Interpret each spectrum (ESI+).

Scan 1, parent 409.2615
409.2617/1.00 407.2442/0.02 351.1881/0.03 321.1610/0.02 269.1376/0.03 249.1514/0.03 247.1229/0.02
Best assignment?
Ion formula probably C23H37O6+. A better scan would help confirm this. RT 331 s.

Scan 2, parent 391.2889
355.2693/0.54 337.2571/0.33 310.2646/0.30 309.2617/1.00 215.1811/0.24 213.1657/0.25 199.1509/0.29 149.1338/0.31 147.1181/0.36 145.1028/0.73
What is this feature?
Likely formula C24H38O4 ([M+H]+, ion C24H39O4+). Likely class: Steroids and steroid derivatives. (p = 0.90). RT 341 s.
Fragment ions: m/z 309.2617 C23H33+ (CH6O4 lost); m/z 215.1811 C16H23+; m/z 213.1657 C16H21+; m/z 149.1338 C11H17+; m/z 147.1181 C11H15+; m/z 145.1028 C11H13+
Possible structures for C24H38O4 [M+H]+ (probability): 0.30 Apocholic acid, CC(CCC(=O)O)C1CCC2=C3CCC4CC(O)CCC4(C)C3CC(O)C21C; 0.08 CC(CCC(=O)O)C1CCC2C3CCC4CCCCC4(C)C3C(=O)C(O)C12C; 0.06 3beta-Hydroxy-11-oxo-5beta-cholan-24-oic Acid, CC(CCC(=O)O)C1CCC2C3CCC4CC(O)CCC4(C)C3C(=O)CC12C; 0.04 3a,7k-chenodeoxy-cholic-acid, CC(CCC(=O)O)C1CCC2C3C(=O)CC4CC(O)CCC4(C)C3CCC12C; 0.52 something else

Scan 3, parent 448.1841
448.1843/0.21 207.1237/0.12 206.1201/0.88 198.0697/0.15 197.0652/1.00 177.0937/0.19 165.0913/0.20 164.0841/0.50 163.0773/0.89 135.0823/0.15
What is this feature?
Likely formula C23H29NO6S ([M+H]+, ion C23H30NO6S+). (p = 0.78). RT 354 s.
Fragment ions: m/z 448.1843 C23H30NO6S+ precursor; m/z 197.0652 C10H13O2S+; m/z 177.0937 C8H17O2S+; m/z 165.0913 C10H13O2+

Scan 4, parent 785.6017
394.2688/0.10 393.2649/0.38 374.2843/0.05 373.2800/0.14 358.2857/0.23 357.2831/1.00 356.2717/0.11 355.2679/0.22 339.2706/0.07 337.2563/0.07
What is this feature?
The ion is C48H81O8+. A better scan would help confirm this. (p = 0.91). RT 362 s.
Fragment ions: m/z 393.2649 C23H37O5+; m/z 357.2831 C24H37O2+; m/z 339.2706 C24H35O+
Possible structures for C24H40O4 [2M+H]+ (probability): 0.30 Deoxycholic acid, CC(CCC(=O)O)C1CCC2C3CCC4CC(O)CCC4(C)C3CC(O)C12C; 0.11 ChenoDeoxyCholic acid, CC(CCC(=O)O)C1CCC2C3C(O)CC4CC(O)CCC4(C)C3CCC12C; 0.04 Hyodeoxycholic acid, CC(CCC(=O)O)C1CCC2C3CC(O)C4CC(O)CCC4(C)C3CCC12C; 0.03 CC(CCC(=O)O)C1CCC2C3CCC4CC(O)CCC4(C)C3C(O)CC12C; 0.03 1beta,3alpha-Dihydroxy-5beta-cholan-24-oic Acid, CC(CCC(=O)O)C1CCC2C3CCC4CC(O)CC(O)C4(C)C3CCC12C; 0.49 something else

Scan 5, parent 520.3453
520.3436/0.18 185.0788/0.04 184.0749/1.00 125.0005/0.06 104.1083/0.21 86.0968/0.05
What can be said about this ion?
Likely formula C26H50NO7P ([M+H]+, ion C26H51NO7P+). (p = 0.98). RT 378 s.
Fragment ions: m/z 520.3436 C26H51NO7P+ precursor; m/z 125.0005 C2H6O4P+; m/z 104.1083 C5H14NO+; m/z 86.0968 C5H12N+

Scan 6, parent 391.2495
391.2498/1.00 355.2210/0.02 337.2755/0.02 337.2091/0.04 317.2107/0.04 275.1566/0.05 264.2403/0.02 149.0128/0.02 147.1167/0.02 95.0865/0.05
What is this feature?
Tentatively the lipid MG 18:3;O (C21H36O5, [M+Na]+). This ion alone may not settle the call. (p = 0.51). RT 380 s.
Fragment ions: m/z 391.2498 C21H36NaO5+ precursor; m/z 147.1167 C11H15+; m/z 95.0865 C7H11+

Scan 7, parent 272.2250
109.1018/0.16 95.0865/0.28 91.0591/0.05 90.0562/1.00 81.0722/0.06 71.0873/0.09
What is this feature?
[M+H]+ of C15H29NO3; a weak lead is 2-(dodecanoylamino)propanoic acid, CCCCCCCCCCCC(=O)NC(C)C(=O)O or something close to it. A better scan would help confirm this. (p = 0.62). RT 382 s.
Fragment ions: m/z 109.1018 C8H13+; m/z 95.0865 C7H11+; m/z 90.0562 C3H8NO2+; m/z 71.0873 C5H11+
Possible structures for C15H29NO3 [M+H]+ (probability): 0.29 2-(dodecanoylamino)propanoic acid, CCCCCCCCCCCC(=O)NC(C)C(=O)O; 0.12 N-Dodecanoyl-N-methylglycine, CCCCCCCCCCCC(=O)N(C)CC(=O)O; 0.59 something else

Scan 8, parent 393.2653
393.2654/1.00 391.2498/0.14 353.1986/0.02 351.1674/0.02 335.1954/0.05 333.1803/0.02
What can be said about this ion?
Ion formula probably C21H38NaO5+. A better scan would help confirm this. RT 394 s.

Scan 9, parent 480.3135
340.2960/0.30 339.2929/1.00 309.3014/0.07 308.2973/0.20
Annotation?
Tentatively the lipid LPE 18:1 (C23H46NO7P, [M+H]+). (p = 0.62). RT 397 s.
Fragment ions: m/z 339.2929 C21H39O3+; m/z 308.2973 C20H38NO+

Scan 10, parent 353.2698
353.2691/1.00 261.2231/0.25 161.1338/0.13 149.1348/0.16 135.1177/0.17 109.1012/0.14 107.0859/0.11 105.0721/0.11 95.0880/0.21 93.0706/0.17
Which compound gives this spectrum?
Tentatively the lipid MG 18:3 (C21H36O4, [M+H]+). (p = 0.56). RT 428 s.
Fragment ions: m/z 353.2691 C21H37O4+ precursor; m/z 261.2231 C18H29O+ (C3H8O3 lost); m/z 161.1338 C12H17+; m/z 135.1177 C10H15+; m/z 109.1012 C8H13+; m/z 107.0859 C8H11+; m/z 93.0706 C7H9+

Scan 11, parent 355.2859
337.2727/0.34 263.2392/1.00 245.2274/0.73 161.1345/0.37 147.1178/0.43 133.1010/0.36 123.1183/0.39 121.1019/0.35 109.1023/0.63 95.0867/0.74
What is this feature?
Likely formula C21H38O4 ([M+H]+, ion C21H39O4+). (p = 0.95). RT 452 s.
Fragment ions: m/z 337.2727 C21H37O3+ (H2O lost); m/z 263.2392 C18H31O+ (C3H8O3 lost); m/z 245.2274 C18H29+; m/z 161.1345 C12H17+; m/z 147.1178 C11H15+; m/z 133.1010 C10H13+; m/z 123.1183 C9H15+; m/z 121.1019 C9H13+; m/z 109.1023 C8H13+; m/z 95.0867 C7H11+

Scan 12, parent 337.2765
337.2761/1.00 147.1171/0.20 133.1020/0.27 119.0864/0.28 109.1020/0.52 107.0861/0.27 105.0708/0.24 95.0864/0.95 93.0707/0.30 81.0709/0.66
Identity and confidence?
Tentatively the lipid MG 18:2 (C21H38O4, [M+H-H2O]+). (p = 0.58). RT 452 s.
Fragment ions: m/z 337.2761 C21H37O3+ precursor; m/z 147.1171 C11H15+; m/z 133.1020 C10H13+; m/z 119.0864 C9H11+; m/z 109.1020 C8H13+; m/z 107.0861 C8H11+; m/z 105.0708 C8H9+; m/z 95.0864 C7H11+; m/z 93.0707 C7H9+; m/z 81.0709 C6H9+

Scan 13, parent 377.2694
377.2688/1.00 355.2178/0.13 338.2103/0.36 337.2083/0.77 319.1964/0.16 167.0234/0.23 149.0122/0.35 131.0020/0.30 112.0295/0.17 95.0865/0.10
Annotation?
The ion is C21H38NaO4+. This ion alone may not settle the call. Much of the strong signal is not assigned to this ion. RT 453 s.

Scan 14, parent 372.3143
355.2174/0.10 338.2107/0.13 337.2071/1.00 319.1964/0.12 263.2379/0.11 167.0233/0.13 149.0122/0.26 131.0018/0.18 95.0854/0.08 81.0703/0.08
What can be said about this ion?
The ion is C21H42NO4+. A better scan would help confirm this. Much of the strong signal is not assigned to this ion. RT 460 s.

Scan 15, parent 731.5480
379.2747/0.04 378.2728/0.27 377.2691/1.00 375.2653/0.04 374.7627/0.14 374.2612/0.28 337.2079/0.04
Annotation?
The ion is C42H76NaO8+. A better scan would help confirm this. (p = 0.94). RT 460 s.

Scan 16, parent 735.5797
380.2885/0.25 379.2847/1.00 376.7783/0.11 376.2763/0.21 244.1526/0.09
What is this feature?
Ion formula probably C42H80NaO8+. A better scan would help confirm this. (p = 0.62). RT 481 s.

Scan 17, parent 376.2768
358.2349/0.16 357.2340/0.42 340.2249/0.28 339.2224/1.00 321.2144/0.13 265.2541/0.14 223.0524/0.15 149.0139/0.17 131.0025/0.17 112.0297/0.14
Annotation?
No confident formula. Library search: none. RT 486 s.

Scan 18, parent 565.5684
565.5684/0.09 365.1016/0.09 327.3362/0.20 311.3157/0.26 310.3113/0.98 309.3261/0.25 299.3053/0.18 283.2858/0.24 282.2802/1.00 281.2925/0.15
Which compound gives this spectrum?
Likely N-[2-(hexadecanoylamino)ethyl]octadecanamide, CCCCCCCCCCCCCCCCCC(=O)NCCNC(=O)CCCCCCCCCCCCCCC or a close isomer (C36H72N2O2, [M+H]+). (p = 0.73). RT 570 s.
Fragment ions: m/z 565.5684 C36H73N2O2+ precursor; m/z 327.3362 C20H43N2O+; m/z 310.3113 C20H40NO+; m/z 309.3261 C20H41N2+; m/z 299.3053 C18H39N2O+; m/z 282.2802 C18H36NO+; m/z 281.2925 C18H37N2+
Possible structures for C36H72N2O2 [M+H]+ (probability): 0.73 N-[2-(hexadecanoylamino)ethyl]octadecanamide, CCCCCCCCCCCCCCCCCC(=O)NCCNC(=O)CCCCCCCCCCCCCCC; 0.27 something else

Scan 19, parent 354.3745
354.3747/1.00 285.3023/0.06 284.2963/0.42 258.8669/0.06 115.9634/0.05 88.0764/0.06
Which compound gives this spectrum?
Likely formula C23H47NO ([M+H]+, ion C23H48NO+). (p = 0.80). RT 574 s.
Fragment ions: m/z 354.3747 C23H48NO+ precursor; m/z 284.2963 C18H38NO+ (C5H10 lost); m/z 88.0764 C4H10NO+
Possible structures for C23H47NO [M+H]+ (probability): 0.24 amylamine-C18:0, CCCCCCCCCCCCCCCCCC(=O)NCCCCC; 0.05 N-(3-methylbutyl)octadecanamide, CCCCCCCCCCCCCCCCCC(=O)NCCC(C)C; 0.04 N-pentan-3-yloctadecanamide, CCCCCCCCCCCCCCCCCC(=O)NC(CC)CC; 0.67 something else

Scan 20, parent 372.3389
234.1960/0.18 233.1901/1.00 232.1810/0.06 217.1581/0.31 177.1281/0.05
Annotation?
Formula candidates: C24H42N3+ (100% of fragment height). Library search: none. RT 628 s.

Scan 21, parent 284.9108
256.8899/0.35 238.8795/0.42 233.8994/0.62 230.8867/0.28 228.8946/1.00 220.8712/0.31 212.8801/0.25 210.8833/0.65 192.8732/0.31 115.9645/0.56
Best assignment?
Reads as inorganic or metal-containing ion. (p = 0.80). RT 634 s.

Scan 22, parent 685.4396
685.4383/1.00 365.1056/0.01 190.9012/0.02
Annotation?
The ion is C42H63NaO4P+. This ion alone may not settle the call. RT 683 s.

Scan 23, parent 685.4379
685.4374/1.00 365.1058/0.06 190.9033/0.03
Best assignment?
Likely Tris(2,4-di-tert-butylphenyl)phosphate, CC(C)(C)c1ccc(OP(=O)(Oc2ccc(C(C)(C)C)cc2C(C)(C)C)Oc2ccc(C(C)(C)C)cc2C(C)(C)C)c(C(C)(C)C)c1 (C42H63O4P, [M+Na]+). Likely class: Organic phosphoric acids and derivatives. This ion alone may not settle the call. (p = 0.78). RT 685 s.

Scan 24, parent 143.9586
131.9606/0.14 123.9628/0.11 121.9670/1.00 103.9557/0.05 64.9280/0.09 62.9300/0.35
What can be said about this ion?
Reads as inorganic or metal-containing ion. (p = 0.80). RT 725 s.

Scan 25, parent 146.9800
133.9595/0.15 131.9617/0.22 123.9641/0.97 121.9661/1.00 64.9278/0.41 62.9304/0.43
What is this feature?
Reads as inorganic or metal-containing ion. (p = 0.80). RT 729 s.

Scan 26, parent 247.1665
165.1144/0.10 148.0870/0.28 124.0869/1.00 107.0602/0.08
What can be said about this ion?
Ion formula probably C12H19N6+. (p = 0.74). RT 731 s.
Fragment ions: m/z 165.1144 C8H13N4+ (C4H6N2 lost); m/z 148.0870 C8H10N3+ (C4H9N3 lost); m/z 124.0869 C6H10N3+; m/z 107.0602 C6H7N2+

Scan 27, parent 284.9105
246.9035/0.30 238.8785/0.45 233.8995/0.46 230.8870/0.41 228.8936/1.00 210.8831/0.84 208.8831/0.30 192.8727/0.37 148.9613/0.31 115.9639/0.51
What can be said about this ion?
Reads as inorganic or metal-containing ion. (p = 0.80). RT 733 s.

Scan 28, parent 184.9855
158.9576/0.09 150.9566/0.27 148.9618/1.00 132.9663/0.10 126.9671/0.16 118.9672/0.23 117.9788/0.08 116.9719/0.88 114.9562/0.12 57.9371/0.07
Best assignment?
Reads as inorganic or metal-containing ion. (p = 0.80). RT 735 s.

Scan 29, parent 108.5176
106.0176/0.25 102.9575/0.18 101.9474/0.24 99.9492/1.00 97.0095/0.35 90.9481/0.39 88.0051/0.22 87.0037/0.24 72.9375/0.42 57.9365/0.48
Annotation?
Reads as inorganic or metal-containing ion. A better scan would help confirm this. (p = 0.77). RT 735 s.

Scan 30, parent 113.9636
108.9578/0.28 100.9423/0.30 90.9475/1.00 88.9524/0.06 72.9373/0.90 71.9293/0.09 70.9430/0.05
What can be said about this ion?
Reads as inorganic or metal-containing ion. (p = 0.80). RT 739 s.

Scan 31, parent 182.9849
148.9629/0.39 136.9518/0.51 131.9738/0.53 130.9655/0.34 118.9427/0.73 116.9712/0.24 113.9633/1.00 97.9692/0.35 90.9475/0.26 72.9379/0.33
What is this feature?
Reads as inorganic or metal-containing ion. (p = 0.80). RT 741 s.

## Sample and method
Sample origin: Mus musculus
MS platform: impact
Preparation in this study: C18 reversed-phase UHPLC, Bruker Maxis Impact QTOF, positive polarity data-dependent MS/MS; 5 µL injection; samples in 96-well plates.
Study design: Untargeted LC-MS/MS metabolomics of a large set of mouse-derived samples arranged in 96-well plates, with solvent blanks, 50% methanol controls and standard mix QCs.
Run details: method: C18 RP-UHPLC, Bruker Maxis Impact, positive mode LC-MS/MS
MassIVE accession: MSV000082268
